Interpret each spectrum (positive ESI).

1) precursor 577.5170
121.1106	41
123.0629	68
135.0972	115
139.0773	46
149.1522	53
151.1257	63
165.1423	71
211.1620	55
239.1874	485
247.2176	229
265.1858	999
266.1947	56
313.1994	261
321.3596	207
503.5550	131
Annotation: Ion formula C37H69O4+; adduct and structure open. This scan alone may not settle the call. It comes off at 57.0 min.

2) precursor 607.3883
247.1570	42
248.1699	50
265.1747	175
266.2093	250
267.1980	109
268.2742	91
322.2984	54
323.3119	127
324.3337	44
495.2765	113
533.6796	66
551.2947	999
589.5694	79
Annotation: Best ion formula, uncertain: C38H56O4P+. This scan alone may not settle the call. It comes off at 53.9 min.

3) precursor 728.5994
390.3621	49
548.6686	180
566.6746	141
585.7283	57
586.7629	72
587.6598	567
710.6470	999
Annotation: Ion formula C42H82NO8+; adduct and structure open. This scan alone may not settle the call. Much of the strong signal is not assigned to this ion. It comes off at 55.6 min.

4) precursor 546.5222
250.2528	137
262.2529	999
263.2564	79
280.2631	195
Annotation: A weak lead: Cer 36:2;O2, C36H69NO3, [M+H-H2O]+. Confidence 0.63. It comes off at 56.4 min.
Annotated peaks: 250.2528 C17H32N+; 262.2529 C18H32N+; 280.2631 C18H34NO+

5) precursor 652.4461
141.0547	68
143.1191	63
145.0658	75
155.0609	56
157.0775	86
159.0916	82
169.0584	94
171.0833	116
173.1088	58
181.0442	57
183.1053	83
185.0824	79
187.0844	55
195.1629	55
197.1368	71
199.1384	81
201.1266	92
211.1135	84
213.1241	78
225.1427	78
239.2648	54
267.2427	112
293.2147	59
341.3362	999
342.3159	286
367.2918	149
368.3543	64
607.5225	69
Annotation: By mass alone: 159.0916 C10H11N2+, 141.0547 C7H9O3+. It comes off at 53.9 min.

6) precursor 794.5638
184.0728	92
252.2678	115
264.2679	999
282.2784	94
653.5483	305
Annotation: Best ion formula, uncertain: C45H81NO8P+. Likely class: Glycerophospholipids. Confidence 0.74. It comes off at 57.8 min.
Annotated peaks: 184.0728 C5H15NO4P+; 252.2678 C17H34N+; 264.2679 C18H34N+; 282.2784 C18H36NO+; 653.5483 C43H73O4+ (loss of C2H8NO4P)

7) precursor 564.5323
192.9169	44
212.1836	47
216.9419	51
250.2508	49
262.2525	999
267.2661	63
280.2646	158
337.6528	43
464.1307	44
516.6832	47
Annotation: A weak lead: Cer 36:2;O2, C36H69NO3, [M+H]+. Another ion of the same compound would help confirm this. Confidence 0.52. It comes off at 56.4 min.
Annotated peaks: 262.2525 C18H32N+

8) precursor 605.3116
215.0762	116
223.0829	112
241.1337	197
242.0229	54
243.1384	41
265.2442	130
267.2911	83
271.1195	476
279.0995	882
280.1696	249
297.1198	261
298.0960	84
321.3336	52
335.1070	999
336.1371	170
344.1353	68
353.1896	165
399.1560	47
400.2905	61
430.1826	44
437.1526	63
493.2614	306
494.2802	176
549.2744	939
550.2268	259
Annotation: Ion formula C33H51O6P2+; adduct and structure open. This scan alone may not settle the call. It comes off at 57.4 min.

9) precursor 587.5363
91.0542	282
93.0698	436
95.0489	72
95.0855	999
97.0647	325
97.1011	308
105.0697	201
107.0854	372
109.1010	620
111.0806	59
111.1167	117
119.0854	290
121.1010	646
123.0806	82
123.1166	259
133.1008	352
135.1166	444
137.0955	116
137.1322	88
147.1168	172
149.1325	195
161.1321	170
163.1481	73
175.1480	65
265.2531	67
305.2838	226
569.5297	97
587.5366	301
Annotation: Best ion formula, uncertain: C39H71O3+. Confidence 0.71. It comes off at 57.8 min.
Annotated peaks: 91.0542 C7H7+; 93.0698 C7H9+; 95.0489 C6H7O+; 95.0855 C7H11+; 97.0647 C6H9O+; 97.1011 C7H13+; 105.0697 C8H9+; 107.0854 C8H11+; 109.1010 C8H13+; 111.0806 C7H11O+; 111.1167 C8H15+; 119.0854 C9H11+; 121.1010 C9H13+; 123.0806 C8H11O+; 123.1166 C9H15+; 133.1008 C10H13+; 135.1166 C10H15+; 137.0955 C9H13O+; 137.1322 C10H17+; 147.1168 C11H15+; 149.1325 C11H17+; 161.1321 C12H17+; 163.1481 C12H19+; 175.1480 C13H19+; 265.2531 C18H33O+; 305.2838 C21H37O+; 569.5297 C39H69O2+ (loss of H2O); 587.5366 C39H71O3+ (precursor)

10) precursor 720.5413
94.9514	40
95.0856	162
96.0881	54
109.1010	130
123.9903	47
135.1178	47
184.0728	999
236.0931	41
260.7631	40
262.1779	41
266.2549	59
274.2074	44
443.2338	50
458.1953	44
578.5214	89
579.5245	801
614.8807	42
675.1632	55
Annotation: Precursor loses C2H8NO4P to 579.5245. By mass alone: 109.1010 C8H13+, 95.0856 C7H11+. It comes off at 55.6 min.

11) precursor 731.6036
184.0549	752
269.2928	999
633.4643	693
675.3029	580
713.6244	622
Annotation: Best ion formula, uncertain: C41H84N2O6P+. It comes off at 55.2 min.

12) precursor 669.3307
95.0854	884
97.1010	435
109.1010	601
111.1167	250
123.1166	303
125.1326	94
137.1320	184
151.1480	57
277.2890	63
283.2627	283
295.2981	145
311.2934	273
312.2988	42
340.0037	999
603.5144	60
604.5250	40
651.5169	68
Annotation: By mass alone: 151.1480 C11H19+, 137.1320 C10H17+, 125.1326 C9H17+, 123.1166 C9H15+, 111.1167 C8H15+, 109.1010 C8H13+, 97.1010 C7H13+, 95.0854 C7H11+. It comes off at 56.2 min.

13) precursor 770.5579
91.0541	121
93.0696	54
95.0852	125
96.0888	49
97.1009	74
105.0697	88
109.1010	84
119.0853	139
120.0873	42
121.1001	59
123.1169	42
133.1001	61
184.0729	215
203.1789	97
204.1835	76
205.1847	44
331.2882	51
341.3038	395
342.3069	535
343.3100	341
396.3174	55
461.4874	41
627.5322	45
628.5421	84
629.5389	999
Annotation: Precursor loses C2H8NO4P to 629.5389. By mass alone: 119.0853 C9H11+, 109.1010 C8H13+, 105.0697 C8H9+, 97.1009 C7H13+, 95.0852 C7H11+, 93.0696 C7H9+, 91.0541 C7H7+. It comes off at 56.5 min.

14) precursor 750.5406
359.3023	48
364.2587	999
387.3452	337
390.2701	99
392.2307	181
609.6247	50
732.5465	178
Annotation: Best ion formula, uncertain: C43H77NO7P+. Likely class: Glycerophospholipids. Confidence 0.76. It comes off at 56.3 min.
Annotated peaks: 364.2587 C18H39NO4P+; 387.3452 C23H47O4+

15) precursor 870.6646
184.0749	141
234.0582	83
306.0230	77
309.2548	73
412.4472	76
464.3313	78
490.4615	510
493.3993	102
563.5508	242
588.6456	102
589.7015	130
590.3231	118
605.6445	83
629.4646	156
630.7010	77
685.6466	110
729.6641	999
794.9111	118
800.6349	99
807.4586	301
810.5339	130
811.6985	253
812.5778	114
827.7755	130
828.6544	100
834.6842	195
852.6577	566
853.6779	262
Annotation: Precursor loses H2O to 852.6577, C2H2O to 828.6544. It comes off at 56.8 min.

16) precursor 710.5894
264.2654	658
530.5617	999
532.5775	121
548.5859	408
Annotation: Ion formula C42H80NO7+; adduct and structure open. This scan alone may not settle the call. It comes off at 55.6 min.

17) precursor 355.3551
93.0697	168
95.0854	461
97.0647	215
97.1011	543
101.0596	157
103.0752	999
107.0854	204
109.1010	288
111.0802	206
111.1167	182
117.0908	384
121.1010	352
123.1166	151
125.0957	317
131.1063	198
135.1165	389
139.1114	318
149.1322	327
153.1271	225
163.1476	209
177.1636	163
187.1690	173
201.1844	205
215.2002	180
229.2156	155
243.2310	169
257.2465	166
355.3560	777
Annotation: [M+H]+ of C23H46O2; a weak lead is Methyl behenate, CCCCCCCCCCCCCCCCCCCCCC(=O)OC or something close to it. Likely class: Fatty Acyls. Confidence 0.52. It comes off at 56.3 min.
Possible structures for C23H46O2 [M+H]+ (probability): 41% Methyl behenate, CCCCCCCCCCCCCCCCCCCCCC(=O)OC; 59% not listed
Annotated peaks: 93.0697 C7H9+; 95.0854 C7H11+; 97.0647 C6H9O+; 97.1011 C7H13+; 101.0596 C5H9O2+; 103.0752 C5H11O2+; 107.0854 C8H11+; 109.1010 C8H13+; 111.0802 C7H11O+; 111.1167 C8H15+; 117.0908 C6H13O2+; 121.1010 C9H13+; 123.1166 C9H15+; 125.0957 C8H13O+; 131.1063 C7H15O2+; 135.1165 C10H15+; 139.1114 C9H15O+; 149.1322 C11H17+; 153.1271 C10H17O+; 163.1476 C12H19+ (loss of C11H28O2); 177.1636 C13H21+ (loss of C10H26O2); 187.1690 C11H23O2+ (loss of C12H24); 201.1844 C12H25O2+ (loss of C11H22); 215.2002 C13H27O2+ (loss of C10H20); 229.2156 C14H29O2+ (loss of C9H18); 243.2310 C15H31O2+ (loss of C8H16); 257.2465 C16H33O2+ (loss of C7H14); 355.3560 C23H47O2+ (precursor)

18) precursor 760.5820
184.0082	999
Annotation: Best ion formula, uncertain: C42H83NO8P+. It comes off at 58.3 min.

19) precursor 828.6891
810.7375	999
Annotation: Best ion formula, uncertain: C48H94NO9+. Much of the strong signal is not assigned to this ion. It comes off at 57.1 min.

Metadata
Species: Mus musculus
Instrument: LTQ Orbitrap Velos
Sample metadata: method: LC-MS/MS lipidomics, positive mode, C18 150 mm; time: 4 days; treatment: mock (PBS); strain: C57BL/6J; material: brain cortex; extract: MPLEx chloroform/methanol, lipid phase
Dataset: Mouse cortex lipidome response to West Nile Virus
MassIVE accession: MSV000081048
